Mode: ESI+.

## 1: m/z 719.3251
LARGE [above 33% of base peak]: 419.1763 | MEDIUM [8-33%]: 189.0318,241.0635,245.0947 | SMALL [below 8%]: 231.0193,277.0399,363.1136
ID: Ranked ion formulas (unconfirmed): C30H56O17P+ (100% of fragment height); C35H52NaO14+ (96% of fragment height). tR 583 s.

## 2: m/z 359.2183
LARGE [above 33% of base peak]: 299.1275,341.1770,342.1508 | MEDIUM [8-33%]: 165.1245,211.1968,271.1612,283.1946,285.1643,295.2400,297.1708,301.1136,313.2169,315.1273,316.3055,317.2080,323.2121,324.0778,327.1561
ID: Tentative composition C17H31N2O6+. Another ion of the same compound would help confirm this. tR 226 s.

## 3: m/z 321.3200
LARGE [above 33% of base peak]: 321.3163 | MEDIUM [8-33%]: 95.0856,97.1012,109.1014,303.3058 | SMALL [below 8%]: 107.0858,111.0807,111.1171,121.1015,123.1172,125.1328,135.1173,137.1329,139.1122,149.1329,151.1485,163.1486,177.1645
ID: Fragments with one fitting formula: 121.1015 C9H13+, 111.1171 C8H15+, 109.1014 C8H13+, 107.0858 C8H11+, 97.1012 C7H13+. tR 827 s.

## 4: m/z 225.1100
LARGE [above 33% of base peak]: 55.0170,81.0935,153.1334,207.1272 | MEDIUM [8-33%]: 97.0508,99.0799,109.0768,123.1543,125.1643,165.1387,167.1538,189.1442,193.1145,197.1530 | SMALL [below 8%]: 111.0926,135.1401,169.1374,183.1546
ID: Tentative composition C12H17O4+. This scan alone may not settle the call. Much of the strong signal is not assigned to this ion. tR 206 s.

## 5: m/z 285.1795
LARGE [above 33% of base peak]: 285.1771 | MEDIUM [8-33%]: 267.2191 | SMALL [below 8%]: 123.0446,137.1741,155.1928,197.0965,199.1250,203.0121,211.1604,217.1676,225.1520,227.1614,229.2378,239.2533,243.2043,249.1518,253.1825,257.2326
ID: Tentative composition C12H26N2NaO4+. Another ion of the same compound would help confirm this. tR 176 s.

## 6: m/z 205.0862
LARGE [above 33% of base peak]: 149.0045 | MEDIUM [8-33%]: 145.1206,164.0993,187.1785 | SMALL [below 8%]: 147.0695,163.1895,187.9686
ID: The ion is C12H13O3+. This scan alone may not settle the call. Much of the strong signal is not assigned to this ion. tR 1466 s.

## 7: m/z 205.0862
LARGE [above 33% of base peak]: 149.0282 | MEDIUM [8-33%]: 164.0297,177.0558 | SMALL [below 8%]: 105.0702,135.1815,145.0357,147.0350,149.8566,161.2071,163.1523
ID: Tentative composition C12H13O3+. This scan alone may not settle the call. Much of the strong signal is not assigned to this ion. tR 1410 s.

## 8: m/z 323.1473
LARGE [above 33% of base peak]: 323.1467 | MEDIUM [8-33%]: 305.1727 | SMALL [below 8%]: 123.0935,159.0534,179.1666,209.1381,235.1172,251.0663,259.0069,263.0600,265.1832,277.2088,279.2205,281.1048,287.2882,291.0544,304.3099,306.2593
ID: The ion is C15H24NaO6+. Another ion of the same compound would help confirm this. tR 223 s.

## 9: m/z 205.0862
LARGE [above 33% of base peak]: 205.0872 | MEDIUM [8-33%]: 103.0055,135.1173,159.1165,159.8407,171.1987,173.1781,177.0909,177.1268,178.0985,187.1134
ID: The ion is C12H13O3+. This scan alone may not settle the call. tR 1281 s.

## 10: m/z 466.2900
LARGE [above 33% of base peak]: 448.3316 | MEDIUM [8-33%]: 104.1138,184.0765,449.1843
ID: Tentative composition C22H45NO7P+. This scan alone may not settle the call. Much of the strong signal is not assigned to this ion. tR 308 s.

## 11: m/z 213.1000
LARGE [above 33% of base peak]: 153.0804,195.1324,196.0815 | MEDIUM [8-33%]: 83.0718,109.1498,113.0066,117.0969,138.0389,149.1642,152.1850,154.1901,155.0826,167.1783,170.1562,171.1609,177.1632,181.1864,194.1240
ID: Precursor loses C2H4O2 to 153.0804. tR 147 s.

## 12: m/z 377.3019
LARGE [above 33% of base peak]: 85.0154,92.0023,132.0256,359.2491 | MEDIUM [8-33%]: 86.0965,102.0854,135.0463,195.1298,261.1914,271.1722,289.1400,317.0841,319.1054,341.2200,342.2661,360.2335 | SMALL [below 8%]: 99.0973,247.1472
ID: Precursor loses H2O + NH3 to 342.2661. Fragments with one fitting formula: 86.0965 C5H12N+. Commonly read as 86.0965 (leucine or isoleucine immonium), though other structures fit. tR 616 s.

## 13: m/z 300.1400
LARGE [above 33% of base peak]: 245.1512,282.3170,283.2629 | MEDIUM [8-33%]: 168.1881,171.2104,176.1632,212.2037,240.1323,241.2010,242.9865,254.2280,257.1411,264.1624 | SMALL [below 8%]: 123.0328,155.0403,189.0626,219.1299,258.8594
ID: Precursor loses HCl to 264.1624. tR 1774 s.

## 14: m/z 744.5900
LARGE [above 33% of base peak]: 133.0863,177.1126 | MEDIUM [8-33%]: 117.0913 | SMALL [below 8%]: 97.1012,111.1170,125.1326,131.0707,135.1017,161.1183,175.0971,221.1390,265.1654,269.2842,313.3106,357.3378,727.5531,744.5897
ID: C38H82NO12+; most likely C38H78O12 as [M+NH4]+. No structure assigned. This scan alone may not settle the call. tR 588 s.
Candidates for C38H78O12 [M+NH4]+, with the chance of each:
- 0.43 CCCCCCCCCCCCCCCCOCCOCCOCCOCCOCCOCCOCCOCCOCCOCCOCCO
- 0.57 something else
Assigned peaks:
- 97.1012 = C7H13+
- 111.1170 = C8H15+
- 117.0913 = C6H13O2+
- 131.0707 = C6H11O3+
- 133.0863 = C6H13O3+
- 177.1126 = C8H17O4+
- 221.1390 = C10H21O5+
- 313.3106 = C20H41O2+
- 744.5897 = C38H82NO12+ precursor

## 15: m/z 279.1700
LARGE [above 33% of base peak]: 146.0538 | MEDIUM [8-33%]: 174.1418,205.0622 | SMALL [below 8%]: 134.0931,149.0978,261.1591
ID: Tentative composition C15H23N2O3+. This scan alone may not settle the call. Much of the strong signal is not assigned to this ion. tR 180 s.

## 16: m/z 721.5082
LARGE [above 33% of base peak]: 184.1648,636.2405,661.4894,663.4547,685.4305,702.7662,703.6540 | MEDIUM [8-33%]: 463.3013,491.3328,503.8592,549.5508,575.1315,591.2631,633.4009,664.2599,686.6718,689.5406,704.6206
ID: Precursor loses C2H4O2 to 661.4894. tR 1305 s.

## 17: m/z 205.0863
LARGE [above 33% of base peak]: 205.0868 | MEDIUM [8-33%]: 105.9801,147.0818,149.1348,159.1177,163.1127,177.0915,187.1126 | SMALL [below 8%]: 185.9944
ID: Tentative composition C12H13O3+. This scan alone may not settle the call. tR 1329 s.

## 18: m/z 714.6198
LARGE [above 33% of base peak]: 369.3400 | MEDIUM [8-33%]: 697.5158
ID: Tentative composition C49H80NO2+. tR 1664 s.

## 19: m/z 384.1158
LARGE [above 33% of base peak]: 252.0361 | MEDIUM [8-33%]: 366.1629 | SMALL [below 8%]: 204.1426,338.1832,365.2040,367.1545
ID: [M+H]+ of C14H17N5O8, probably S-N6-succinyladenosine, O=C(O)CC(Nc1ncnc2c1ncn2C1OC(CO)C(O)C1O)C(=O)O. This scan alone may not settle the call. tR 135 s.
Candidates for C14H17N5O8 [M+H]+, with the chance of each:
- 0.77 S-N6-succinyladenosine, O=C(O)CC(Nc1ncnc2c1ncn2C1OC(CO)C(O)C1O)C(=O)O
- 0.23 something else
Assigned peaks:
- 252.0361 = C8H6N5O5+

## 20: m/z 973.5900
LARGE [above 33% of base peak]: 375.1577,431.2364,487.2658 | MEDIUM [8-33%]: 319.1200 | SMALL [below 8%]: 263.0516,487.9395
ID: Tentative composition C58H87O8P2+. This scan alone may not settle the call. tR 359 s.
Candidates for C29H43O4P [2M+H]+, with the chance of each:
- 0.30 CC(C)(C)c1cc2c(c(C(C)(C)C)c1)OP(=O)(O)Oc1c(cc(C(C)(C)C)cc1C(C)(C)C)C2
- 0.70 something else

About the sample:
Sample origin: Homo sapiens
MS platform: LTQ Velos ETD
Preparation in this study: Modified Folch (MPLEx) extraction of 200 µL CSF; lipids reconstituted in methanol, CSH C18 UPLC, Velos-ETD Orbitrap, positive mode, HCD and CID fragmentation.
Run details: clinical group: reference population (no known metabolic disease); material: cerebrospinal fluid; method: lipidomics LC-MS/MS positive mode
Data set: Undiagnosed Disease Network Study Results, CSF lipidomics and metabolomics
